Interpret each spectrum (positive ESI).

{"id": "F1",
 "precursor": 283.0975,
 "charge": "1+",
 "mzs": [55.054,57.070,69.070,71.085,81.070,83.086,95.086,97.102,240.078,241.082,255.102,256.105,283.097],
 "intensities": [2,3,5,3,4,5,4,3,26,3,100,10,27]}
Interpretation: Fragments with one fitting formula: 83.086 C6H11+. Formula: undetermined. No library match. RT = 404 s

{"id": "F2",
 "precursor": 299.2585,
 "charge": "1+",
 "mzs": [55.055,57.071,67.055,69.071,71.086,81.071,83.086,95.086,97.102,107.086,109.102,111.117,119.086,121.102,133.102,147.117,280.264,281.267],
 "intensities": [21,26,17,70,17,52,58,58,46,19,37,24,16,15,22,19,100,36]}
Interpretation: Fragments with one fitting formula: 111.117 C8H15+, 109.102 C8H13+, 97.102 C7H13+, 95.086 C7H11+, 83.086 C6H11+, 81.071 C6H9+, 71.086 C5H11+, 69.071 C5H9+, 67.055 C5H7+, 57.071 C4H9+, 55.055 C4H7+. Formula: undetermined. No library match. RT = 406 s

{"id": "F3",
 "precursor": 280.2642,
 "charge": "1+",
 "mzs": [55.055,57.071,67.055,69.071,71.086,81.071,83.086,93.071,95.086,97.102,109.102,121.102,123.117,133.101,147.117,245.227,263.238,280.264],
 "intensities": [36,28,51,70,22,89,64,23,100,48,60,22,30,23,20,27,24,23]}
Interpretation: Fragments with one fitting formula: 123.117 C9H15+, 121.102 C9H13+, 109.102 C8H13+, 97.102 C7H13+, 95.086 C7H11+, 93.071 C7H9+, 83.086 C6H11+, 81.071 C6H9+, 71.086 C5H11+, 69.071 C5H9+, 67.055 C5H7+, 57.071 C4H9+, 55.055 C4H7+. Formula: undetermined. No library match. RT = 406 s

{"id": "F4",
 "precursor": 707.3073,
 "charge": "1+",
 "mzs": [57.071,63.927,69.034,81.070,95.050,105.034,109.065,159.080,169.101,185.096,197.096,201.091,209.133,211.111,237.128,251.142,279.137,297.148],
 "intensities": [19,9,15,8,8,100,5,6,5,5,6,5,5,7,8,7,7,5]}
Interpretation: Fragments with one fitting formula: 169.101 C13H13+, 95.050 C6H7O+, 81.070 C6H9+, 69.034 C4H5O+, 57.071 C4H9+. Formula: undetermined. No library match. RT = 390 s

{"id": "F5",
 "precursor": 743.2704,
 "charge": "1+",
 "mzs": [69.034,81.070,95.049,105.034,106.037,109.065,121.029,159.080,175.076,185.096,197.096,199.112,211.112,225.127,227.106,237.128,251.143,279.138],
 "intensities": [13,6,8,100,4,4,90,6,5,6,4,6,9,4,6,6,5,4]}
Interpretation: Fragments with one fitting formula: 95.049 C6H7O+, 81.070 C6H9+, 69.034 C4H5O+. Formula: undetermined. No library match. RT = 385 s

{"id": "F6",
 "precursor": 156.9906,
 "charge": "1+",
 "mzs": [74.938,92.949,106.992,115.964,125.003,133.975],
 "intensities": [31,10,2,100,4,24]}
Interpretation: Likely inorganic or metal-containing ion. RT = 394 s

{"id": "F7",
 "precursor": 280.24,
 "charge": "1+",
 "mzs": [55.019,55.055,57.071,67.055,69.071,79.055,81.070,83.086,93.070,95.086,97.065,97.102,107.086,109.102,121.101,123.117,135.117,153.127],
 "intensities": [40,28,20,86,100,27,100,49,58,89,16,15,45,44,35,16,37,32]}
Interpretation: Fragments with one fitting formula: 135.117 C10H15+, 123.117 C9H15+, 121.101 C9H13+, 109.102 C8H13+, 107.086 C8H11+, 97.102 C7H13+, 97.065 C6H9O+, 95.086 C7H11+, 93.070 C7H9+, 83.086 C6H11+, 81.070 C6H9+, 79.055 C6H7+, 69.071 C5H9+, 67.055 C5H7+, 57.071 C4H9+, 55.055 C4H7+, 55.019 C3H3O+. Formula: undetermined. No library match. RT = 382 s

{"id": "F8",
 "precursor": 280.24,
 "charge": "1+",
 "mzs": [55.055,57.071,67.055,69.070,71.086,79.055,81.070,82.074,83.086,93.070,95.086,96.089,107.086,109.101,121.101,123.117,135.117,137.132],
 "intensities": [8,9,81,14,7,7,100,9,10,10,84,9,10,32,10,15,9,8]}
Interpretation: Fragments with one fitting formula: 137.132 C10H17+, 135.117 C10H15+, 123.117 C9H15+, 121.101 C9H13+, 109.101 C8H13+, 107.086 C8H11+, 95.086 C7H11+, 93.070 C7H9+, 83.086 C6H11+, 81.070 C6H9+, 79.055 C6H7+, 71.086 C5H11+, 69.070 C5H9+, 67.055 C5H7+, 57.071 C4H9+, 55.055 C4H7+. Formula: undetermined. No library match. RT = 397 s

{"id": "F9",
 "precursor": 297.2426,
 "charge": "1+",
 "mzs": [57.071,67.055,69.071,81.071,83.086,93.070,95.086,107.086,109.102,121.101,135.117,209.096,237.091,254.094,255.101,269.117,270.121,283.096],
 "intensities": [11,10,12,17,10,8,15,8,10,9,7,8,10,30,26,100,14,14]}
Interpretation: Fragments with one fitting formula: 135.117 C10H15+, 121.101 C9H13+, 109.102 C8H13+, 107.086 C8H11+, 95.086 C7H11+, 93.070 C7H9+, 83.086 C6H11+, 81.071 C6H9+, 69.071 C5H9+, 67.055 C5H7+, 57.071 C4H9+. Formula: undetermined. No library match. RT = 391 s

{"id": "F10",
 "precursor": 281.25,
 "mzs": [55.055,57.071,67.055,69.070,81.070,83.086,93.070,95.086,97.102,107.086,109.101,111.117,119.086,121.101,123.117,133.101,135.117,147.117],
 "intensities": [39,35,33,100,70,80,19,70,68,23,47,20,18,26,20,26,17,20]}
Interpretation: Fragments with one fitting formula: 81.070 C6H9+, 69.070 C5H9+, 67.055 C5H7+, 57.071 C4H9+, 55.055 C4H7+. Formula: undetermined. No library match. RT = 410 s

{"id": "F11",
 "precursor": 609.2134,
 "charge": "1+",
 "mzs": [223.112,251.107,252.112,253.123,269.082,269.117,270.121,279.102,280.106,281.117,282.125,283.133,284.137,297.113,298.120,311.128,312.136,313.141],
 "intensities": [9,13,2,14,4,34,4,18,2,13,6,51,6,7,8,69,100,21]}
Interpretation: Formula: undetermined. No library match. RT = 383 s

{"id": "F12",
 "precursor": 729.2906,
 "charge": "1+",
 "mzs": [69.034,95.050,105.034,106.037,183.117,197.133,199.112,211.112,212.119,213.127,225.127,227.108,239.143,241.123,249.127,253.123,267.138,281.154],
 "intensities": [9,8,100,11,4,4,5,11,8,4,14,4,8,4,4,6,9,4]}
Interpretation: Fragments with one fitting formula: 95.050 C6H7O+, 69.034 C4H5O+. Formula: undetermined. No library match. RT = 389 s

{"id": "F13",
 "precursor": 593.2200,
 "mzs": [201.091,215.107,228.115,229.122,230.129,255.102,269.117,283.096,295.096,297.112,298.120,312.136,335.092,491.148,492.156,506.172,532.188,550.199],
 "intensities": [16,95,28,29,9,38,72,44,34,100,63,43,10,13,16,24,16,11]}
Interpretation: The ion at 297.112 would be the monomer if this is a proton-bound dimer. Formula: undetermined. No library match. RT = 390 s

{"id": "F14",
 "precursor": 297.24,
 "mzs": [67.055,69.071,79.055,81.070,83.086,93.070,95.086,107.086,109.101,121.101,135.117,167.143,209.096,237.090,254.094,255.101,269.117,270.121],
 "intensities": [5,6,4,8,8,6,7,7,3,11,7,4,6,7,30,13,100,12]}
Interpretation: Fragments with one fitting formula: 95.086 C7H11+, 93.070 C7H9+, 83.086 C6H11+, 81.070 C6H9+, 69.071 C5H9+, 67.055 C5H7+. Formula: undetermined. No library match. RT = 387 s

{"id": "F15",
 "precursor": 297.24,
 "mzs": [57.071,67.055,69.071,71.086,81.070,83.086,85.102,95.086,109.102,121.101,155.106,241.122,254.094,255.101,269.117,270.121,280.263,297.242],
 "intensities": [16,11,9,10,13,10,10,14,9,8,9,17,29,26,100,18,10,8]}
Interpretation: Fragments with one fitting formula: 95.086 C7H11+, 85.102 C6H13+, 83.086 C6H11+, 81.070 C6H9+, 71.086 C5H11+, 69.071 C5H9+, 67.055 C5H7+, 57.071 C4H9+. Formula: undetermined. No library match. RT = 408 s

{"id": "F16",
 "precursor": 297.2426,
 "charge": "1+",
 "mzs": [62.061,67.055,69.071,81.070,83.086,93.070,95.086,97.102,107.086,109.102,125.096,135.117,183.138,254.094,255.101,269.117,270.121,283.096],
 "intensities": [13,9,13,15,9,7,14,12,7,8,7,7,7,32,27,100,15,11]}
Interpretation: Fragments with one fitting formula: 135.117 C10H15+, 109.102 C8H13+, 107.086 C8H11+, 97.102 C7H13+, 95.086 C7H11+, 93.070 C7H9+, 83.086 C6H11+, 81.070 C6H9+, 69.071 C5H9+, 67.055 C5H7+, 62.061 C2H8NO+. Formula: undetermined. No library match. RT = 384 s

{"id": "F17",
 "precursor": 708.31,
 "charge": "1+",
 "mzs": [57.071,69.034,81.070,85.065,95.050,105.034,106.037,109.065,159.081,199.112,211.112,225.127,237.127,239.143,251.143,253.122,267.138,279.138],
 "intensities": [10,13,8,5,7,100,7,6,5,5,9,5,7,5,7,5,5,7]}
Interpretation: Fragments with one fitting formula: 109.065 C7H9O+, 95.050 C6H7O+, 85.065 C5H9O+, 81.070 C6H9+, 69.034 C4H5O+, 57.071 C4H9+. Formula: undetermined. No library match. RT = 384 s

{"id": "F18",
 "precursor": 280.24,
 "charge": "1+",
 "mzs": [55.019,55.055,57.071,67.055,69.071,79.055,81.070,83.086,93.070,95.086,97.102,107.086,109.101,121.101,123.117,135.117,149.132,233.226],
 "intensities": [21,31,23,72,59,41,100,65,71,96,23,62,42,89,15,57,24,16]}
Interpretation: Fragments with one fitting formula: 149.132 C11H17+, 135.117 C10H15+, 123.117 C9H15+, 121.101 C9H13+, 109.101 C8H13+, 107.086 C8H11+, 97.102 C7H13+, 95.086 C7H11+, 93.070 C7H9+, 83.086 C6H11+, 81.070 C6H9+, 79.055 C6H7+, 69.071 C5H9+, 67.055 C5H7+, 57.071 C4H9+, 55.055 C4H7+, 55.019 C3H3O+. Formula: undetermined. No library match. RT = 386 s

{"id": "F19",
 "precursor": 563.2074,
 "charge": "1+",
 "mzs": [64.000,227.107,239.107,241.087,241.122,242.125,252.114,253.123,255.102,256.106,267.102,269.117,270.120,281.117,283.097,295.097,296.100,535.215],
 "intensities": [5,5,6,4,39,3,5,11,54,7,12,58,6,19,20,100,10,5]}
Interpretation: Formula: undetermined. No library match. RT = 394 s

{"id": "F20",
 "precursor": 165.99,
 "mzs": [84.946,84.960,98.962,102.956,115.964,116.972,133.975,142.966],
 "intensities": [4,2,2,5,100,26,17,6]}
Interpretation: Likely inorganic or metal-containing ion. RT = 397 s

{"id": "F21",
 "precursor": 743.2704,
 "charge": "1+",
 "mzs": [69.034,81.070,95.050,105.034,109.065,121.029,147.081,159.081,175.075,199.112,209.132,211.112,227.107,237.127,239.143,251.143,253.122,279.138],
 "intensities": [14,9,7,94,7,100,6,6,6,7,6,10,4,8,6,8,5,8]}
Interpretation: Fragments with one fitting formula: 109.065 C7H9O+, 95.050 C6H7O+, 81.070 C6H9+, 69.034 C4H5O+. Formula: undetermined. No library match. RT = 389 s

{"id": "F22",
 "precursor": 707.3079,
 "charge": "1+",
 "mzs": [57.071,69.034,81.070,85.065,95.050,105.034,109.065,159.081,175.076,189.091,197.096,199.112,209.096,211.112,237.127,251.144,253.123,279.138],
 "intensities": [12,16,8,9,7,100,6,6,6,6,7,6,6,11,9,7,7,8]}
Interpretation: Fragments with one fitting formula: 109.065 C7H9O+, 95.050 C6H7O+, 85.065 C5H9O+, 81.070 C6H9+, 69.034 C4H5O+, 57.071 C4H9+. Formula: undetermined. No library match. RT = 383 s

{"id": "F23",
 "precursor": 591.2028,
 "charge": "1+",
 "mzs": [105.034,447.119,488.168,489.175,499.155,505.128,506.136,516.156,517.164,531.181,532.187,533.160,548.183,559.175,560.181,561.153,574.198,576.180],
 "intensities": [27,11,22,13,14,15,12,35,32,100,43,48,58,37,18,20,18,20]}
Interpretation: Formula: undetermined. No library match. RT = 406 s

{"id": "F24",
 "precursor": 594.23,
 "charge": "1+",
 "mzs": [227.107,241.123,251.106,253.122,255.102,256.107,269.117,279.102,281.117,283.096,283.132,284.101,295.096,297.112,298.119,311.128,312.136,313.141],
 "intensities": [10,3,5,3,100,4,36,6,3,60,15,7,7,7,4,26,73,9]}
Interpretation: Formula: undetermined. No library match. RT = 395 s

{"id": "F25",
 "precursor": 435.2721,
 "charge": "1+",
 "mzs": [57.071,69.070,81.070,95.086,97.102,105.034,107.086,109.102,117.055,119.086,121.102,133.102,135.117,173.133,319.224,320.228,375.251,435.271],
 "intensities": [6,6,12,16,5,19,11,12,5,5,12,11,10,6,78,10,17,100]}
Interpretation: Fragments with one fitting formula: 173.133 C13H17+, 135.117 C10H15+, 133.102 C10H13+, 121.102 C9H13+, 119.086 C9H11+, 117.055 C5H9O3+, 109.102 C8H13+, 107.086 C8H11+, 97.102 C7H13+, 95.086 C7H11+, 81.070 C6H9+, 69.070 C5H9+, 57.071 C4H9+. Formula: undetermined. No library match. RT = 394 s

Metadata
Source: Euphorbiaceae
Instrument: Q-Exactive Plus
Preparation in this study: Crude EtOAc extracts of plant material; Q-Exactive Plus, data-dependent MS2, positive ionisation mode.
Material: plant crude extract
Extract: ethyl acetate
Method: Q-Exactive Plus, ddMS2, positive mode
Setting: New Caledonia
Dataset: New Caledonian Euphorbiaceae part1
Tags: euphorbiaceae, new-caledonia
